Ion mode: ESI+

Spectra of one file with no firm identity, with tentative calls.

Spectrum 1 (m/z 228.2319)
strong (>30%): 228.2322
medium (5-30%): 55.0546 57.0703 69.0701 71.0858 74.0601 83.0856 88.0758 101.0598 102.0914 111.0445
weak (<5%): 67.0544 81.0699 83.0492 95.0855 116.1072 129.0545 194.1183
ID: [M+H]+ of C14H29NO; probably Tetradecanamide, CCCCCCCCCCCCCC(N)=O or a near isomer. Likely class: Fatty Acyls. (p = 0.88).
Peak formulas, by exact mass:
- 55.0546 C4H7+
- 57.0703 C4H9+
- 67.0544 C5H7+
- 69.0701 C5H9+
- 71.0858 C5H11+
- 74.0601 C3H8NO+
- 81.0699 C6H9+
- 83.0492 C5H7O+
- 83.0856 C6H11+
- 88.0758 C4H10NO+
- 95.0855 C7H11+
- 102.0914 C5H12NO+
- 116.1072 C6H14NO+
- 228.2322 precursor
Possible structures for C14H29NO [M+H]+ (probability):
- Tetradecanamide, CCCCCCCCCCCCCC(N)=O 0.88
- something else 0.12

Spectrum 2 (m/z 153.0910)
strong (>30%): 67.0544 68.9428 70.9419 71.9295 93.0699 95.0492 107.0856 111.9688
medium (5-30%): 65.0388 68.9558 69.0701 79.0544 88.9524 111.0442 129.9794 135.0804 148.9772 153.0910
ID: Likely formula C9H12O2 ([M+H]+, ion C9H13O2+). (p = 0.76).
Peak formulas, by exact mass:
- 65.0388 C5H5+ loss of C4H8O2
- 67.0544 C5H7+ loss of C4H6O2
- 69.0701 C5H9+ loss of C4H4O2
- 79.0544 C6H7+ loss of C3H6O2
- 93.0699 C7H9+ loss of C2H4O2
- 95.0492 C6H7O+ loss of C3H6O
- 107.0856 C8H11+ loss of CH2O2
- 111.0442 C6H7O2+ loss of C3H6
- 135.0804 C9H11O+ loss of H2O
- 153.0910 precursor
Possible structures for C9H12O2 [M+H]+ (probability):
- 2-Propenyl 2,4-hexadienoate, C=CCOC(=O)C=CC=CC 0.38
- prop-2-enyl 2-methylpenta-2,4-dienoate, C=CC=C(C)C(=O)OCC=C 0.03
- something else 0.59

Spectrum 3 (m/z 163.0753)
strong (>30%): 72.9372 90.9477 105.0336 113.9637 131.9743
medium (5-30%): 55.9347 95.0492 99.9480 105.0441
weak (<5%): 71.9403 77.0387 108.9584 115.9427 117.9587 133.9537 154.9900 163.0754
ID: The ion is C10H11O2+. Much of the strong signal is not assigned to this ion.

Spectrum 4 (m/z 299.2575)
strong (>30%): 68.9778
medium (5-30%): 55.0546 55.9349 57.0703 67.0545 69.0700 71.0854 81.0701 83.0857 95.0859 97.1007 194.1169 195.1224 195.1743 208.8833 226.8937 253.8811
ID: Likely formula C18H34O3 ([M+H]+, ion C18H35O3+). Much of the strong signal is not assigned to this ion.

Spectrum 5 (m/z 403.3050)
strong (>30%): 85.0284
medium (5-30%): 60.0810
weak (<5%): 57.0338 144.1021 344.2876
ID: Best ion formula, uncertain: C22H43O6+. (p = 0.56).
Peak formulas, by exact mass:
- 85.0284 C4H5O2+
Possible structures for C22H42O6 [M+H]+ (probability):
- Span 40, CCCCCCCCCCCCCCCC(=O)OCC(O)C1OCC(O)C1O 0.13
- something else 0.87

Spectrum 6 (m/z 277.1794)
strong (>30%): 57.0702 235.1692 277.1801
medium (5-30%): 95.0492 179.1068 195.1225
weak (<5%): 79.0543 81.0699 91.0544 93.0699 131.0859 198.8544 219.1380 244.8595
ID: [M+H]+ of C17H24O3; a weak lead is (2,6-ditert-butyl-4-formylphenyl) acetate, CC(=O)Oc1c(C(C)(C)C)cc(C=O)cc1C(C)(C)C or something close to it. (p = 0.50).
Peak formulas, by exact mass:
- 57.0702 C4H9+
- 95.0492 C6H7O+
- 179.1068 C11H15O2+ loss of C6H10O
- 235.1692 C15H23O2+ loss of C2H2O
- 277.1801 precursor
Possible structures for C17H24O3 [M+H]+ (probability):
- (2,6-ditert-butyl-4-formylphenyl) acetate, CC(=O)Oc1c(C(C)(C)C)cc(C=O)cc1C(C)(C)C 0.38
- (2,4-ditert-butyl-6-formylphenyl) acetate, CC(=O)Oc1c(C=O)cc(C(C)(C)C)cc1C(C)(C)C 0.05
- (3,6-ditert-butyl-2-formylphenyl) acetate, CC(=O)Oc1c(C(C)(C)C)ccc(C(C)(C)C)c1C=O 0.03
- CC(=O)OC=C1C=C(C(C)(C)C)C(=O)C(C(C)(C)C)=C1 0.03
- something else 0.51

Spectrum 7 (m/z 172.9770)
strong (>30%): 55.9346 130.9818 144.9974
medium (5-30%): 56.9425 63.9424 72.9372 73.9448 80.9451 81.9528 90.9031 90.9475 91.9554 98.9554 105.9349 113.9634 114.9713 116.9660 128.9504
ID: Reads as inorganic or metal-containing ion. (p = 0.80)

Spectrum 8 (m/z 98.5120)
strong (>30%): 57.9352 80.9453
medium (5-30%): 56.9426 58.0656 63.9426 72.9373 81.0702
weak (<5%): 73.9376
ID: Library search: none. No confident formula.

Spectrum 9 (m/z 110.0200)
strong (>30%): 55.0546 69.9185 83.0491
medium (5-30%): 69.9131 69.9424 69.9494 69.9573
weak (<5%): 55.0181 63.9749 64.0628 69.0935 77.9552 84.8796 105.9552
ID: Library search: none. No confident formula.

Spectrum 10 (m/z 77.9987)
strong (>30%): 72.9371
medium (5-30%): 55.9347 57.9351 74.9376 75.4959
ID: Reads as inorganic or metal-containing ion. (p = 0.80)

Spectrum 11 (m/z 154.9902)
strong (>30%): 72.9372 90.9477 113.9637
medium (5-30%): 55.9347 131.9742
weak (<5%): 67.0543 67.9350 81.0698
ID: Reads as inorganic or metal-containing ion. (p = 0.80)

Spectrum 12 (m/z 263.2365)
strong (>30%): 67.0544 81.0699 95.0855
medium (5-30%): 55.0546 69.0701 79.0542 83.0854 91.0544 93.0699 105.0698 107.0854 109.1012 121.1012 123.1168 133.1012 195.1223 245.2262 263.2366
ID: The ion is C18H31O+. Likely class: Fatty Acyls. (p = 1.00).
Peak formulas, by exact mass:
- 55.0546 C4H7+
- 67.0544 C5H7+
- 69.0701 C5H9+
- 79.0542 C6H7+
- 81.0699 C6H9+
- 83.0854 C6H11+
- 91.0544 C7H7+
- 93.0699 C7H9+
- 95.0855 C7H11+
- 105.0698 C8H9+
- 107.0854 C8H11+
- 109.1012 C8H13+
- 121.1012 C9H13+
- 123.1168 C9H15+
- 133.1012 C10H13+
- 245.2262 C18H29+ loss of H2O
- 263.2366 precursor

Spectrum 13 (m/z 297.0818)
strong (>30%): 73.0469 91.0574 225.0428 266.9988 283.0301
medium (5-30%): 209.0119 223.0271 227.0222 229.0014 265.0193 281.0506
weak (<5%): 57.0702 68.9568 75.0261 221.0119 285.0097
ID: Reads as siloxane background ion. (p = 0.95)

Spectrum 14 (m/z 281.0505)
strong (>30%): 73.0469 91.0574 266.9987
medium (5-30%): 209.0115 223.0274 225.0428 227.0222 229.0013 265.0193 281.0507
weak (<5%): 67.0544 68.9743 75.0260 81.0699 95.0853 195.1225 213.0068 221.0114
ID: Reads as siloxane background ion. (p = 0.95)

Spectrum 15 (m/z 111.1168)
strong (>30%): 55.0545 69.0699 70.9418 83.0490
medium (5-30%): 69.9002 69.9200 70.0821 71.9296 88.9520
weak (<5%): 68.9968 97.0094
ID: The ion is C8H15+. Much of the strong signal is not assigned to this ion.
